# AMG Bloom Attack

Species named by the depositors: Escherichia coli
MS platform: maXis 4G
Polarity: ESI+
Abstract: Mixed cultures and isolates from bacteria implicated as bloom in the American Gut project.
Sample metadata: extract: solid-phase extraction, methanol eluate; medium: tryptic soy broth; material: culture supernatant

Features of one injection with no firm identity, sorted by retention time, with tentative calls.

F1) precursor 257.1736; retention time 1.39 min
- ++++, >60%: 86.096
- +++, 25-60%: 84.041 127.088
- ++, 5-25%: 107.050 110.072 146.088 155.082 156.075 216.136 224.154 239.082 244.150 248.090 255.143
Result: Fragments with one fitting formula: 86.096 C5H12N+.

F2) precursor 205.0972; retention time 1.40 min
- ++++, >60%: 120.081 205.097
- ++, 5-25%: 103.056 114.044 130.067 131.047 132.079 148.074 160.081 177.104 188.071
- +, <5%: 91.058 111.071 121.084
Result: [M+H]+ of C11H12N2O2; a weak lead is O=C1CNC(=O)C(Cc2ccccc2)N1 or something close to it. Confidence 0.54.
Possible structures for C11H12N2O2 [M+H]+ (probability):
  0.54 O=C1CNC(=O)C(Cc2ccccc2)N1
  0.46 something else
Peaks:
  120.081 = C8H10N+ (loss of C3H3NO2)
  131.047 = C9H7O+ (loss of C2H6N2O)
  132.079 = C9H10N+ (loss of C2H3NO2)
  148.074 = C9H10NO+ (loss of C2H3NO)
  188.071 = C11H10NO2+ (loss of NH3)
  205.097 = C11H13N2O2+ precursor

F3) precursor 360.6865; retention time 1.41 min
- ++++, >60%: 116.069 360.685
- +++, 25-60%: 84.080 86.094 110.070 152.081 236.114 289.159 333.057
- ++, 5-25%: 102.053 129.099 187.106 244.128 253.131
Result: Fragments with one fitting formula: 116.069 C5H10NO2+, 102.053 C4H8NO2+, 84.080 C5H10N+.

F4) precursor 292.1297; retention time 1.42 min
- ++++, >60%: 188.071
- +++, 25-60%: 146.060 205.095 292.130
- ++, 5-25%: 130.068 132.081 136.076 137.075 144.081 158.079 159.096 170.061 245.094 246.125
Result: Likely NC(CO)C(=O)NC(Cc1c[nH]c2ccccc12)C(=O)O or a close isomer (C14H17N3O4, [M+H]+). Likely class: Carboxylic acids and derivatives. Confidence 0.71.
Possible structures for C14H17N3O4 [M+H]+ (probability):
  0.71 NC(CO)C(=O)NC(Cc1c[nH]c2ccccc12)C(=O)O
  0.04 NC(COC(=O)C(N)Cc1c[nH]c2ccccc12)C(=O)O
  0.25 something else
Peaks:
  132.081 = C9H10N+ (loss of C5H8N2O4)
  136.076 = C8H10NO+ (loss of C6H8N2O3)
  144.081 = C10H10N+ (loss of C4H8N2O4)
  146.060 = C9H8NO+ (loss of C5H10N2O3)
  170.061 = C11H8NO+ (loss of C3H10N2O3)
  188.071 = C11H10NO2+ (loss of C3H8N2O2)
  205.095 = C11H13N2O2+ (loss of C3H5NO2)
  246.125 = C13H16N3O2+ (loss of CH2O2)
  292.130 = C14H18N3O4+ precursor

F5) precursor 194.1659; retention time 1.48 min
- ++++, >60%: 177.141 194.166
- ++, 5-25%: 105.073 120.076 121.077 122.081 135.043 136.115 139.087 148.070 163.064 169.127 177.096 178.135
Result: The ion is C11H20N3+. This scan alone may not settle the call.

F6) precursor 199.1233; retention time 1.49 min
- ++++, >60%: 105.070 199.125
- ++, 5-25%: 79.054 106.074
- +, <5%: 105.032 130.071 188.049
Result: Tentative formulas, best first: C13H15N2+ (score 0.12, explains 30%). Fragments with one fitting formula: 105.070 C8H9+, 79.054 C6H7+.

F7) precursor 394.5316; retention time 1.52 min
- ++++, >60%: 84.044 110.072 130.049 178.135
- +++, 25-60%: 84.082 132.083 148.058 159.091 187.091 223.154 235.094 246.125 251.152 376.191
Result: Fragments with one fitting formula: 84.082 C5H10N+.

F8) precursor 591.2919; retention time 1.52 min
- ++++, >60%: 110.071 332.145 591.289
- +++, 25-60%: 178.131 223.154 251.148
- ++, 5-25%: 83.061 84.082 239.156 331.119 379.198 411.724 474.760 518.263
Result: Fragments with one fitting formula: 84.082 C5H10N+, 83.061 C4H7N2+.

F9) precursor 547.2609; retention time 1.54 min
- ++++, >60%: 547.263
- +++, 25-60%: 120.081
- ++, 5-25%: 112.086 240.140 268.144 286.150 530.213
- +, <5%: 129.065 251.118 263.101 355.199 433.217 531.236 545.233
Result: Likely formula C24H34N8O7 ([M+H]+, ion C24H35N8O7+). Likely class: Polypeptides. This scan alone may not settle the call. Confidence 0.86.
Possible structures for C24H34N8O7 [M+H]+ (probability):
  0.14 N=C(N)NCCCC(NC(=O)C1CCC(=O)N1)C(=O)NC(Cc1ccccc1)C(=O)NC(CC(N)=O)C(=O)O (in silico)
  0.86 something else
Peaks:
  112.086 = C5H10N3+
  120.081 = C8H10N+
  129.065 = C5H9N2O2+
  251.118 = C16H15N2O+
  268.144 = C16H18N3O+
  286.150 = C11H20N5O4+
  547.263 = C24H35N8O7+ precursor

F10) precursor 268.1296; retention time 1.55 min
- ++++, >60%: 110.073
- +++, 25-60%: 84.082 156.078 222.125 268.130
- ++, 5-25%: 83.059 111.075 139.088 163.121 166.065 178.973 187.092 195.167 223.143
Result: Ion formula probably C12H18N3O4+. Likely class: Carboxylic acids and derivatives. Confidence 0.54.
Peaks:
  83.059 = C4H7N2+ (loss of C8H11NO4)
  84.082 = C5H10N+ (loss of C7H8N2O4)
  163.121 = C10H15N2+ (loss of C2H3NO4)
  222.125 = C11H16N3O2+ (loss of CH2O2)
  268.130 = C12H18N3O4+ precursor

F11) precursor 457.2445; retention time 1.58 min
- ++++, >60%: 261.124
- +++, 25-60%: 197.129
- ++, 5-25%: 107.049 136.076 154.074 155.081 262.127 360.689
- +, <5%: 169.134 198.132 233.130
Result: [M+H]+ of C24H32N4O5; a weak lead is Mabetailiamide, CC(C)C1NC(=O)C2CCCN2C(=O)C(Cc2ccc(O)cc2)NC(=O)C2CCCN2C1=O or something close to it. Likely class: Carboxylic acids and derivatives. Confidence 0.59.
Possible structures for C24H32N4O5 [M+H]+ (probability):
  0.59 Mabetailiamide, CC(C)C1NC(=O)C2CCCN2C(=O)C(Cc2ccc(O)cc2)NC(=O)C2CCCN2C1=O
  0.41 something else
Peaks:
  107.049 = C7H7O+
  136.076 = C8H10NO+
  155.081 = C7H11N2O2+
  197.129 = C10H17N2O2+

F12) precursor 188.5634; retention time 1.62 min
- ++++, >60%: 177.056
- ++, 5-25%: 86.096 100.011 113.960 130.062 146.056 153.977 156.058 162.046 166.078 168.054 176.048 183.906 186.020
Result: No annotation.

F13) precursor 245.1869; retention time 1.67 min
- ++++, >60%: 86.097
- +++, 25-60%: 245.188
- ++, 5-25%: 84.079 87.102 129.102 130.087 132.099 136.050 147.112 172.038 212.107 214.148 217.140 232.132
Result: Likely formula C12H24N2O3 ([M+H]+, ion C12H25N2O3+). Confidence 0.75.
Peaks:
  84.079 = C5H10N+ (loss of C7H15NO3)
  86.097 = C5H12N+ (loss of C7H13NO3)
  129.102 = C6H13N2O+ (loss of C6H12O2)
  130.087 = C6H12NO2+ (loss of C6H13NO)
  147.112 = C6H15N2O2+ (loss of C6H10O)
  245.188 = C12H25N2O3+ precursor

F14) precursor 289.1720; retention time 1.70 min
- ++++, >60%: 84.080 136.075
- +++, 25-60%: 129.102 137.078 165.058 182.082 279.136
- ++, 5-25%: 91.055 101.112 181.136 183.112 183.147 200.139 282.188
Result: Fragments with one fitting formula: 84.080 C5H10N+.

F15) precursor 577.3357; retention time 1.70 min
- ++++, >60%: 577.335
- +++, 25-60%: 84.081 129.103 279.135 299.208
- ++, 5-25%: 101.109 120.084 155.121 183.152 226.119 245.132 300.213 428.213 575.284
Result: Likely formula C28H44N6O7 ([M+H]+, ion C28H45N6O7+). Confidence 0.76.
Peaks:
  84.081 = C5H10N+
  129.103 = C6H13N2O+
  226.119 = C10H16N3O3+
  245.132 = C19H17+
  299.208 = C14H27N4O3+
  577.335 = C28H45N6O7+ precursor

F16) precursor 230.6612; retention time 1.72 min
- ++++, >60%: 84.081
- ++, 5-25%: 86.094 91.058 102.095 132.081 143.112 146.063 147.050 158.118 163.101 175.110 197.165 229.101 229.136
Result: Not annotated.

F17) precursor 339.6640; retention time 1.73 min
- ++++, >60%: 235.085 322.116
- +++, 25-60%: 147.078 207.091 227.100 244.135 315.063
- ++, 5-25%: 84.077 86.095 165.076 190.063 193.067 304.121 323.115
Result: Fragments with one fitting formula: 86.095 C5H12N+.

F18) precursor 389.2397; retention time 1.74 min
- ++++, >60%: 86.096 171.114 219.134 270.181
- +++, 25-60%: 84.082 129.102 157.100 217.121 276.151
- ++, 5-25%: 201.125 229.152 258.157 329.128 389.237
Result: Likely formula C17H32N4O6 ([M+H]+, ion C17H33N4O6+). Likely class: Polypeptides. This scan alone may not settle the call. Confidence 0.93.
Peaks:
  84.082 = C5H10N+
  86.096 = C5H12N+
  129.102 = C6H13N2O+
  157.100 = C12H13+
  217.121 = C14H17O2+ (loss of C3H16N4O4)
  219.134 = C9H19N2O4+ (loss of C8H14N2O2)
  229.152 = C11H21N2O3+ (loss of C6H12N2O3)
  270.181 = C13H24N3O3+ (loss of C4H9NO3)
  389.237 = C17H33N4O6+ precursor

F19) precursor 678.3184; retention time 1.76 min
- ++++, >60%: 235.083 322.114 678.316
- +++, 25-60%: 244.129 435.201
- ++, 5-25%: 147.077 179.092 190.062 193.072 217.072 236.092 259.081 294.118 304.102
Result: Ion formula probably C29H44N9O10+. Confidence 0.84.
Peaks:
  147.077 = C5H11N2O3+
  193.072 = C8H9N4O2+
  678.316 = C29H44N9O10+ precursor

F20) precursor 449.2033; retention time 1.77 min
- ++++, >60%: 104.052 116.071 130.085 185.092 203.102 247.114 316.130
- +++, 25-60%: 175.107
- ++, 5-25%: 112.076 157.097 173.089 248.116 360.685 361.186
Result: Likely CSCCC(NC(=O)C(NC(=O)C(N)C(C)O)C(C)O)C(=O)N1CCCC1C(=O)O or a close isomer (C18H32N4O7S, [M+H]+). Likely class: Carboxylic acids and derivatives. Confidence 0.76.
Possible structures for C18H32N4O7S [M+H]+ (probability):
  0.76 CSCCC(NC(=O)C(NC(=O)C(N)C(C)O)C(C)O)C(=O)N1CCCC1C(=O)O
  0.24 something else
Peaks:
  104.052 = C4H10NS+
  112.076 = C6H10NO+
  116.071 = C5H10NO2+
  130.085 = C6H12NO2+
  157.097 = C7H13N2O2+
  175.107 = C7H15N2O3+
  185.092 = C8H13N2O3+
  203.102 = C8H15N2O4+
  247.114 = C15H19OS+

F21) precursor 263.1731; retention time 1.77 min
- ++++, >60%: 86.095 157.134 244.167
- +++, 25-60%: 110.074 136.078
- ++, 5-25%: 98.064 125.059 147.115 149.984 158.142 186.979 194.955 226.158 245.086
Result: Ion formula probably C15H23N2O2+. This scan alone may not settle the call.

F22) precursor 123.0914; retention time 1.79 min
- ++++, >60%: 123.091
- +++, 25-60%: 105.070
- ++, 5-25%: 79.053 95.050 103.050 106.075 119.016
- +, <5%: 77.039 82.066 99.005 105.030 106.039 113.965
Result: Likely formula C7H10N2 ([M+H]+, ion C7H11N2+).

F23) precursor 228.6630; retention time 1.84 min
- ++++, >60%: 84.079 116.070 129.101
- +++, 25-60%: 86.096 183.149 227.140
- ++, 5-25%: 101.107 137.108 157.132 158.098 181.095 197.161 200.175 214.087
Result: Not annotated.

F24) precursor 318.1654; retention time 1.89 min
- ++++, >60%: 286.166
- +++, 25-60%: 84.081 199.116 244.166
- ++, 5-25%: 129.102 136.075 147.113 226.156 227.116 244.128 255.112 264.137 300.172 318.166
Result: Losses from the precursor: C2H2O3 to 244.166. Fragments with one fitting formula: 84.081 C5H10N+.

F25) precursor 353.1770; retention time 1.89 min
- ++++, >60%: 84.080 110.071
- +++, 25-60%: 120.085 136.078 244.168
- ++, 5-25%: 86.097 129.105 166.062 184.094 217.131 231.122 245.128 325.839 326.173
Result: Fragments with one fitting formula: 86.097 C5H12N+, 84.080 C5H10N+.

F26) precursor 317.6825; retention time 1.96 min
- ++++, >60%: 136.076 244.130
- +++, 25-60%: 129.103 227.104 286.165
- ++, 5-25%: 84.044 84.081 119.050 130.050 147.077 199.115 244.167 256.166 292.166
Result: Fragments with one fitting formula: 84.081 C5H10N+, 84.044 C4H6NO+.

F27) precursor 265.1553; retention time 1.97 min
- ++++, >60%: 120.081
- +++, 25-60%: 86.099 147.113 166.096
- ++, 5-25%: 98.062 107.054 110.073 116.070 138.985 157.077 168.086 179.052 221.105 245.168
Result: Likely formula C14H20N2O3 ([M+H]+, ion C14H21N2O3+).

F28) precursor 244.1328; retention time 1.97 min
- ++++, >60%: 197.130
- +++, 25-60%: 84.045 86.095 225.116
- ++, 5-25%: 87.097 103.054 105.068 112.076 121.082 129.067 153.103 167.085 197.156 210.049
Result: Ion formula probably C15H18NO2+. Possibly formed in the source.

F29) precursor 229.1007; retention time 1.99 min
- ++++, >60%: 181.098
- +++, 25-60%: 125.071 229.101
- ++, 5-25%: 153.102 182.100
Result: [M+H]+ of C10H16N2O2S; a weak lead is cyclo(methionylpropyl), CSCCC1NC(=O)C2CCCN2C1=O or something close to it. Confidence 0.60.
Possible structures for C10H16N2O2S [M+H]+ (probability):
  0.60 cyclo(methionylpropyl), CSCCC1NC(=O)C2CCCN2C1=O
  0.40 something else
Peaks:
  125.071 = C6H9N2O+ (loss of C4H8OS)
  153.102 = C8H13N2O+ (loss of C2H4OS)
  181.098 = C9H13N2O2+ (loss of CH4S)
  229.101 = C10H17N2O2S+ precursor
